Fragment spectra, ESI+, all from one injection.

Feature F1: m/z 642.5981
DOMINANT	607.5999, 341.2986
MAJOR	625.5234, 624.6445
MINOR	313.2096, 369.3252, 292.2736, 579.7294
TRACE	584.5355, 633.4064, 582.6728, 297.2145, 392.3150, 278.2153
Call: Best ion formula, uncertain: C39H80NO5+. Elutes at 65.3 min.

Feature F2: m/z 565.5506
DOMINANT	565.5536 [C37H73O3+ (precursor)]
MAJOR	239.2361 [C16H31O+], 95.0849 [C7H11+]
MINOR	109.1006 [C8H13+], 297.2776 [C19H37O2+], 97.1005 [C7H13+], 123.1163 [C9H15+], 257.2464 [C16H33O2+], 99.1162 [C7H15+]
TRACE	111.1162 [C8H15+], 137.1320 [C10H17+], 113.1320 [C8H17+], 127.1477 [C9H19+], 221.2254 [C16H29+]
Call: Best ion formula, uncertain: C37H73O3+. This ion alone may not settle the call. Elutes at 65.3 min.

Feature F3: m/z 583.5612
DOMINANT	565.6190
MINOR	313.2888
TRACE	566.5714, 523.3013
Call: Best ion formula, uncertain: C37H75O4+. This scan alone may not settle the call. Much of the strong signal is not assigned to this ion. Elutes at 65.3 min.

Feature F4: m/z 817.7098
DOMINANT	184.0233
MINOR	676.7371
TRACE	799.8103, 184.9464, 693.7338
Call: Best ion formula, uncertain: C47H98N2O6P+. This scan alone may not settle the call. Elutes at 65.3 min.

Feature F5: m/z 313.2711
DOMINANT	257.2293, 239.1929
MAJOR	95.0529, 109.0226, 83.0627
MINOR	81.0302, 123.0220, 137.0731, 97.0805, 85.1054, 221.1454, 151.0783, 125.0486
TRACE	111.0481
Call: Best ion formula, uncertain: C19H37O3+. This scan alone may not settle the call. Much of the strong signal is not assigned to this ion. Elutes at 65.4 min.

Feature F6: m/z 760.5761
DOMINANT	184.0058
MINOR	448.4042, 392.3269 [C21H47NO3P+], 742.7703, 420.3591 [C23H51NO3P+]
TRACE	619.6711, 364.2662, 369.3719 [C24H49O2+], 741.8829, 313.2756, 341.3435, 184.8718, 397.4792
Call: Tentatively the lipid PC 34:1 (C42H82NO8P, [M+H]+). This scan alone may not settle the call. Elutes at 65.4 min.

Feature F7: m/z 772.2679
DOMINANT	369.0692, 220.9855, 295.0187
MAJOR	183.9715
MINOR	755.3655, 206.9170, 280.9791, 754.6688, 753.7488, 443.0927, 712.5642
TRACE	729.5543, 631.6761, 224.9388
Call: Reads as siloxane background ion. This scan alone may not settle the call. Elutes at 65.5 min.

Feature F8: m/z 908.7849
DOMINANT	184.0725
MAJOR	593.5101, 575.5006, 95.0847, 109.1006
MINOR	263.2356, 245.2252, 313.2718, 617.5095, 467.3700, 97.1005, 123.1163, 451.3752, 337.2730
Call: Low-mass fragments fit 123.1163 C9H15+, 109.1006 C8H13+, 97.1005 C7H13+, 95.0847 C7H11+. Formula: undetermined. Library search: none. Elutes at 65.5 min.

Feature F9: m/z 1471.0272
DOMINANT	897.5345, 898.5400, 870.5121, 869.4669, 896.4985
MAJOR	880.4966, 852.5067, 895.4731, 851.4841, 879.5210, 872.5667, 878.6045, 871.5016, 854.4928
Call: Best ion formula, uncertain: C81H150NO17P2+. Much of the strong signal is not assigned to this ion. Elutes at 65.5 min.

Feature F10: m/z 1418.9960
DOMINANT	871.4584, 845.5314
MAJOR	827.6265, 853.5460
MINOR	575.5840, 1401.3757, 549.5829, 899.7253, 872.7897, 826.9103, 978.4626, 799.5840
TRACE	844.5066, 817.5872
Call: Best ion formula, uncertain: C77H146NO17P2+. Much of the strong signal is not assigned to this ion. Elutes at 65.6 min.

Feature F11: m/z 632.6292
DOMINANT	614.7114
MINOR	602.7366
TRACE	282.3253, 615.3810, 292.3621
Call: Reads as inorganic or metal-containing ion. Elutes at 65.6 min.

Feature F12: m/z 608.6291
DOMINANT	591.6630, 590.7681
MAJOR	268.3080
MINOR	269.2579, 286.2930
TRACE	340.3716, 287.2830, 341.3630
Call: Reads as inorganic or metal-containing ion. Elutes at 65.7 min.

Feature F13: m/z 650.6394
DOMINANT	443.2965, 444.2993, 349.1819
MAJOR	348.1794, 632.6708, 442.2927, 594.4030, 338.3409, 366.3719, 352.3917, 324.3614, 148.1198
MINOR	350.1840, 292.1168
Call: Best ion formula, uncertain: C42H84NO3+. Elutes at 65.7 min.

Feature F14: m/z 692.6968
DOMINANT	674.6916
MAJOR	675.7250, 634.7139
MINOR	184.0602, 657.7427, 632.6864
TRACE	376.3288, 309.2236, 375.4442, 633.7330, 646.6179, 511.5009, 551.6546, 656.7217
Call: Reads as inorganic or metal-containing ion. Elutes at 65.7 min.

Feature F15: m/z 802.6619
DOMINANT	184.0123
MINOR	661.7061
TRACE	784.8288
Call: Best ion formula, uncertain: C46H93NO7P+. This scan alone may not settle the call. Elutes at 65.7 min.

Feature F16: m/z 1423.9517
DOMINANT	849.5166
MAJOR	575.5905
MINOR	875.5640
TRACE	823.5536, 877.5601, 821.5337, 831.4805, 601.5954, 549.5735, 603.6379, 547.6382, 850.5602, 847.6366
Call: Best ion formula, uncertain: C77H142NaO17P2+. This scan alone may not settle the call. Much of the strong signal is not assigned to this ion. Elutes at 65.8 min.

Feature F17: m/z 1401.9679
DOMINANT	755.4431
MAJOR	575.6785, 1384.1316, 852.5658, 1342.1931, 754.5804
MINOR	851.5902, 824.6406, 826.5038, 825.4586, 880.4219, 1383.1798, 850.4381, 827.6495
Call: Best ion formula, uncertain: C77H143O17P2+. This ion alone may not settle the call. Much of the strong signal is not assigned to this ion. Elutes at 65.8 min.

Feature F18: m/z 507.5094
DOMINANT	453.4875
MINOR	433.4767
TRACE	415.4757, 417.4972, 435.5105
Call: Best ion formula, uncertain: C34H67O2+. This scan alone may not settle the call. Much of the strong signal is not assigned to this ion. Elutes at 65.8 min.

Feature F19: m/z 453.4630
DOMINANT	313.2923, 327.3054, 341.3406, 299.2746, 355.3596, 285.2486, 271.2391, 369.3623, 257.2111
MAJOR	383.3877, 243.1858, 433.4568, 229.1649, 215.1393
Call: Best ion formula, uncertain: C30H61O2+. Much of the strong signal is not assigned to this ion. Elutes at 65.9 min.

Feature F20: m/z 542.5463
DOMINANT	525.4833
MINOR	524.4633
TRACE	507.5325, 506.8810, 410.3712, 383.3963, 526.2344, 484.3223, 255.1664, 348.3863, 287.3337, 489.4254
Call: Best ion formula, uncertain: C34H72NO3+. This scan alone may not settle the call. Much of the strong signal is not assigned to this ion. Elutes at 65.9 min.

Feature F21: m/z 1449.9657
DOMINANT	274.9682 [C3H10NaO9P2+]
MAJOR	575.5017, 601.5173
MINOR	602.5208, 576.5051, 256.9579 [C3H8NaO8P2+]
TRACE	265.2518 [C18H33O+], 95.0849 [C7H11+], 176.9918 [C3H7NaO5P+], 603.5324, 573.4857, 109.1007, 135.1164, 195.0022
Call: Best ion formula, uncertain: C79H144NaO17P2+. Elutes at 65.9 min.

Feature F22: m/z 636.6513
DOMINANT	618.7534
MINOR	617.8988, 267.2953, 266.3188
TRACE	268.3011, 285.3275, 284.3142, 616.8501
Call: Reads as inorganic or metal-containing ion. This scan alone may not settle the call. Elutes at 65.9 min.

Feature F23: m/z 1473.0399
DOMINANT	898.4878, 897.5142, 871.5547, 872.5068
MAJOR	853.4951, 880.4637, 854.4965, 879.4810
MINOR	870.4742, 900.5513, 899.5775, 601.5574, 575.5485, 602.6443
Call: Best ion formula, uncertain: C81H152NO17P2+. This scan alone may not settle the call. Much of the strong signal is not assigned to this ion. Elutes at 66.1 min.

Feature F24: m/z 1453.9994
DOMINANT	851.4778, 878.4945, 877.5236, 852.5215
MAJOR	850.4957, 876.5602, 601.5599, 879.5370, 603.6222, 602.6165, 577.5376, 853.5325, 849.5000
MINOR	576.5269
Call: Best ion formula, uncertain: C81H147O17P2+. This ion alone may not settle the call. Much of the strong signal is not assigned to this ion. Elutes at 66.1 min.

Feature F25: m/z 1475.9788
DOMINANT	274.9679 [C3H10NaO9P2+], 601.5166
MINOR	256.9576 [C3H8NaO8P2+]
TRACE	95.0850 [C7H11+], 603.5317, 875.4836, 265.2508 [C18H33O+], 599.5001, 263.2356, 109.1007, 176.9913, 195.0025, 135.1169, 121.1005
Call: Best ion formula, uncertain: C81H146NaO17P2+. Likely class: Glycerophospholipids. Elutes at 66.1 min.

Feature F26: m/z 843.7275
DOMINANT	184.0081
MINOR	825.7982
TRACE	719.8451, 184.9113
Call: Best ion formula, uncertain: C49H100N2O6P+. This scan alone may not settle the call. Elutes at 66.2 min.

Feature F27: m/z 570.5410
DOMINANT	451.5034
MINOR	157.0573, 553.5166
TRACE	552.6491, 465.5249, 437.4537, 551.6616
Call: Composition C35H72NO4+; not identified further. This scan alone may not settle the call. Much of the strong signal is not assigned to this ion. Elutes at 66.3 min.

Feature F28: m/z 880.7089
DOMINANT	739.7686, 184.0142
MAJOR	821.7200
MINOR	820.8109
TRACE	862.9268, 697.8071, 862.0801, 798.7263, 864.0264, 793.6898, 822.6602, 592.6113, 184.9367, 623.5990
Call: Best ion formula, uncertain: C52H99NO7P+. Elutes at 66.3 min.

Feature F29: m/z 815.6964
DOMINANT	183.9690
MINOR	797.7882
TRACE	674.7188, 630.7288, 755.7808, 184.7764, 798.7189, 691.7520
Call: Best ion formula, uncertain: C47H96N2O6P+. This scan alone may not settle the call. Much of the strong signal is not assigned to this ion. Elutes at 66.4 min.

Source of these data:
Source: Homo sapiens
Instrument: LTQ Orbitrap Velos
Method: lipidomics, positive mode
Time: 3 hours
Material: Calu-3 2B4 cells
Treatment: icMERS-CoV infection
Study: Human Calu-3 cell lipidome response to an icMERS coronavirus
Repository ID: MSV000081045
